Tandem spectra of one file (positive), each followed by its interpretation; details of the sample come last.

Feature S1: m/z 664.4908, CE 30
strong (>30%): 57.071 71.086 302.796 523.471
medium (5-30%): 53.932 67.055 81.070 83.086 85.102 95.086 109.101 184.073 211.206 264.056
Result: The ion is C35H71NO8P+. Likely class: Glycerophospholipids. Estimated probability 1.00. Observed at 11.0 min.
Peak assignments: 57.071 C4H9+; 67.055 C5H7+; 71.086 C5H11+; 81.070 C6H9+; 83.086 C6H11+; 85.102 C6H13+; 95.086 C7H11+; 109.101 C8H13+; 184.073 C5H15NO4P+; 211.206 C14H27O+

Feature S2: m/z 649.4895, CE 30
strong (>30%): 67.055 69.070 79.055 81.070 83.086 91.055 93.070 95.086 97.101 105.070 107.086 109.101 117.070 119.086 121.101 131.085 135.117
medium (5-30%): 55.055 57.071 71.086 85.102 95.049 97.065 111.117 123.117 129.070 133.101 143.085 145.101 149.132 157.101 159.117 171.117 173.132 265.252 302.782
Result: Tentative formulas, best first: C35H69O10+ 0.21. The spectrum may be mixed. Observed at 11.0 min.

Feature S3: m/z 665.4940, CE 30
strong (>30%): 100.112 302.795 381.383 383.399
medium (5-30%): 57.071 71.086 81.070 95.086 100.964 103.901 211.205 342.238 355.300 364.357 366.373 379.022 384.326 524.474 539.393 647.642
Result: The ion is C35H71NO8P+. What was isolated is the M+1 isotope of that ion. The spectrum may be mixed. Observed at 11.0 min.

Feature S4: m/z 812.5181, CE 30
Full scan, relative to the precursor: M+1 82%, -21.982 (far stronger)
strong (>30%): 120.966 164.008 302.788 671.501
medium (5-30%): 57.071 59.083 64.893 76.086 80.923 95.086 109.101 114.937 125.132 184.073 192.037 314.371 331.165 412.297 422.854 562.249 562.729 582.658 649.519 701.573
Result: The ion is C45H76NNaO8P+. Another ion of the same compound would help confirm this. Observed at 11.0 min.

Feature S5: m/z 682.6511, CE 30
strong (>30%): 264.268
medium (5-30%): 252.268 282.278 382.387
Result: Best ion formula, uncertain: C42H85N2O4+. What was isolated is the M+1 isotope of that ion. The spectrum may be mixed. Observed at 11.0 min.

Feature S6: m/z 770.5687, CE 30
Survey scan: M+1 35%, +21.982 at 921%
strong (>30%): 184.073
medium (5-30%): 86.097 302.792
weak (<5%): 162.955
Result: Best ion formula, uncertain: C43H81NO8P+. Estimated probability 0.81. Observed at 11.0 min.
Peak assignments: 86.097 C5H12N+; 184.073 C5H15NO4P+

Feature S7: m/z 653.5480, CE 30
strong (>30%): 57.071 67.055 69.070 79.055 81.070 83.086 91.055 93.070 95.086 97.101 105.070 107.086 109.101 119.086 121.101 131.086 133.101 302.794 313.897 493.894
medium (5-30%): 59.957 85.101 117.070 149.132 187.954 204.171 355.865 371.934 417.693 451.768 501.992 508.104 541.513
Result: Unassigned. Observed at 11.0 min.

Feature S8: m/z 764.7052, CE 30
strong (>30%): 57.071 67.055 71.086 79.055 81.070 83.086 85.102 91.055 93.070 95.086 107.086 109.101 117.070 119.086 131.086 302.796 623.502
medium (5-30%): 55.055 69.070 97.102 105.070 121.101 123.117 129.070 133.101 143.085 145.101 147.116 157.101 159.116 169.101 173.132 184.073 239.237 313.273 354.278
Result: Unassigned. The spectrum may be mixed. Observed at 11.0 min.

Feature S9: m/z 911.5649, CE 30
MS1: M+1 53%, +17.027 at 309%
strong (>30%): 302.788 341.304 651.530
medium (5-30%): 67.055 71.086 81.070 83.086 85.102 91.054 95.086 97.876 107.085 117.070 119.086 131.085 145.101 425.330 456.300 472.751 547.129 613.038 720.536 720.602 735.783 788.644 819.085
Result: Unknown. Observed at 11.0 min.

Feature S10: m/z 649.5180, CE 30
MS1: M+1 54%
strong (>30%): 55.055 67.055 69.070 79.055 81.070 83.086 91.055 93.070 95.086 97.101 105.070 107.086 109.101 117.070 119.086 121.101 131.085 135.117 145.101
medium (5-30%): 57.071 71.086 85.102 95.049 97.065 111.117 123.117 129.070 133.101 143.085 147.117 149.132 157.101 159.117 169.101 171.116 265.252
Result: Ion C43H69O4+, likely [M+H-H2O]+ of C43H70O5; structure open. Likely class: Glycerolipids. Estimated probability 0.88. Observed at 11.1 min.
Peak assignments: 55.055 C4H7+; 57.071 C4H9+; 67.055 C5H7+; 69.070 C5H9+; 71.086 C5H11+; 79.055 C6H7+; 81.070 C6H9+; 83.086 C6H11+; 85.102 C6H13+; 91.055 C7H7+; 93.070 C7H9+; 95.049 C6H7O+; 95.086 C7H11+; 97.065 C6H9O+; 97.101 C7H13+; 105.070 C8H9+; 107.086 C8H11+; 109.101 C8H13+; 111.117 C8H15+; 117.070 C9H9+; 119.086 C9H11+; 121.101 C9H13+; 123.117 C9H15+; 129.070 C10H9+; 131.085 C10H11+; 133.101 C10H13+; 135.117 C10H15+; 143.085 C11H11+; 145.101 C11H13+; 147.117 C11H15+; 149.132 C11H17+; 157.101 C12H13+; 159.117 C12H15+; 169.101 C13H13+; 171.116 C13H15+; 265.252 C18H33O+

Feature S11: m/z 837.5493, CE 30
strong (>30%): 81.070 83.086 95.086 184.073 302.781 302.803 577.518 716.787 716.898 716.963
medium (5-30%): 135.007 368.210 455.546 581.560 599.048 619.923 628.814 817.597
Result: No annotation. Observed at 11.1 min.

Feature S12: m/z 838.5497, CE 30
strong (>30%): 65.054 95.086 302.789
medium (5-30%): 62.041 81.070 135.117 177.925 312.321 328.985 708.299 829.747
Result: No annotation. Observed at 11.1 min.

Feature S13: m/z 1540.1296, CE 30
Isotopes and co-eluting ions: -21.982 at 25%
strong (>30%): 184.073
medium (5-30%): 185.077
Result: Best ion formula, uncertain: C86H161N2O16P2+. Observed at 11.1 min.
Peak assignments: 184.073 C5H15NO4P+

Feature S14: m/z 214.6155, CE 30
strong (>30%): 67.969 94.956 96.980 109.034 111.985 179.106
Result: Reads as inorganic or metal-containing ion. Estimated probability 0.65. Observed at 11.1 min.

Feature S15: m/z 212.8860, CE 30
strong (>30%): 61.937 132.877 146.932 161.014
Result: Reads as inorganic or metal-containing ion. Estimated probability 0.65. The spectrum may be mixed. Observed at 11.1 min.

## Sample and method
Acquired on: Thermo Q Exactive HF-X Orbitrap
Method: data-dependent MS2, positive mode
Run type: pooled QC
Sample: chromatography: Reversed phase; Thermo Accucore C30 (150 x 2.1mm,2.6um); material: Hep3B Cells
Title: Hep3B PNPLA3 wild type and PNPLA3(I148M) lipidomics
